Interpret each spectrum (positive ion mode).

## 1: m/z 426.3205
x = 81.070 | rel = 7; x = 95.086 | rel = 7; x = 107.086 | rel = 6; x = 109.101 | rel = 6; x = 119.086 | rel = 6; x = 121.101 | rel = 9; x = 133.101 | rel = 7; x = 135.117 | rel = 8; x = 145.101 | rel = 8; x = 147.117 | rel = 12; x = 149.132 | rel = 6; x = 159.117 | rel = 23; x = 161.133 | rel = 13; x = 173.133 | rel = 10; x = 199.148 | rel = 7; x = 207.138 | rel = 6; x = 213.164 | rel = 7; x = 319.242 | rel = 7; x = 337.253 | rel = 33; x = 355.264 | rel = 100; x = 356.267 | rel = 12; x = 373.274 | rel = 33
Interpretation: [M+NH4]+ of C24H40O5, probably Muricholic acid, CC(CCC(=O)O)C1CCC2C3C(O)C(O)C4CC(O)CCC4(C)C3CCC12C. Class: Steroids and steroid derivatives. RT = 4.5 min.
Candidates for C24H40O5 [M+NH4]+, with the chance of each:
- 0.73 Muricholic acid, CC(CCC(=O)O)C1CCC2C3C(O)C(O)C4CC(O)CCC4(C)C3CCC12C
- 0.05 CC(CCC(=O)O)C1CCC2C3C(O)CC4CC(O)CCC4(C)C3C(O)CC12C
- 0.22 something else
Assigned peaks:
- 81.070 = C6H9+
- 95.086 = C7H11+
- 107.086 = C8H11+
- 109.101 = C8H13+
- 119.086 = C9H11+
- 121.101 = C9H13+
- 133.101 = C10H13+
- 135.117 = C10H15+
- 145.101 = C11H13+
- 147.117 = C11H15+
- 149.132 = C11H17+
- 159.117 = C12H15+
- 161.133 = C12H17+
- 173.133 = C13H17+
- 199.148 = C15H19+
- 207.138 = C13H19O2+
- 213.164 = C16H21+
- 337.253 = C24H33O+ (H11NO4 lost)
- 355.264 = C24H35O2+ (H9NO3 lost)
- 373.274 = C24H37O3+ (2 H2O + NH3 lost)

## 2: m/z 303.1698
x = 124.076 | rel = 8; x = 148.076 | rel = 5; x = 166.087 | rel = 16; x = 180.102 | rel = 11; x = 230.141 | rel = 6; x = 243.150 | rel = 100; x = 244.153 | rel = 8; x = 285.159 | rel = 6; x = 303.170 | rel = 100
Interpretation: Tentatively CCC1=C(C)C(=O)NC1=Cc1[nH]c(C)c(CCC(=O)O)c1C or a related isomer (C17H22N2O3, [M+H]+). Class: Tetrapyrroles and derivatives. RT = 4.5 min.
Candidates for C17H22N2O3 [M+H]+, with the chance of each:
- 0.29 CCC1=C(C)C(=O)NC1=Cc1[nH]c(C)c(CCC(=O)O)c1C
- 0.05 CCC1=C(CC)C(=Cc2[nH]cc(CCC(=O)O)c2C)NC1=O
- 0.04 CCC1=C(C)C(=O)NC1=Cc1cc(C)c(CCCC(=O)O)[nH]1
- 0.62 something else
Assigned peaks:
- 124.076 = C7H10NO+
- 148.076 = C9H10NO+
- 166.087 = C9H12NO2+
- 180.102 = C10H14NO2+
- 243.150 = C15H19N2O+ (C2H4O2 lost)
- 285.159 = C17H21N2O2+ (H2O lost)
- 303.170 = precursor

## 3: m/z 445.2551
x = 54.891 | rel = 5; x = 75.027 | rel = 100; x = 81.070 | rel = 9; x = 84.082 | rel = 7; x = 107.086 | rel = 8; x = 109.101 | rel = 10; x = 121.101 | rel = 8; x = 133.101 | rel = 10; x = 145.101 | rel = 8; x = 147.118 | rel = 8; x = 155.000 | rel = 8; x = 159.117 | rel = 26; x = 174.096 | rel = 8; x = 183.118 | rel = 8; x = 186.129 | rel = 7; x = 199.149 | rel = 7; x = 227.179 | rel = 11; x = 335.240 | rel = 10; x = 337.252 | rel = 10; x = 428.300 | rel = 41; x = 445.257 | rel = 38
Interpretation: Best ion formula, uncertain: C24H38NaO6+. A better scan would help confirm this. Some main peaks are unassigned, so the spectrum may be mixed. RT = 4.5 min

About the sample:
Organism: Rattus norvegicus
MS platform: Q Exactive
Preparation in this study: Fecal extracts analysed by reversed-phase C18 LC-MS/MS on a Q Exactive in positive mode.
Run details: treatment: prebiotic diet; material: feces
Data set: ONR Primary - Rat - fecal
Tags: ONR, Stool, metabolomics, sleep, GNPS
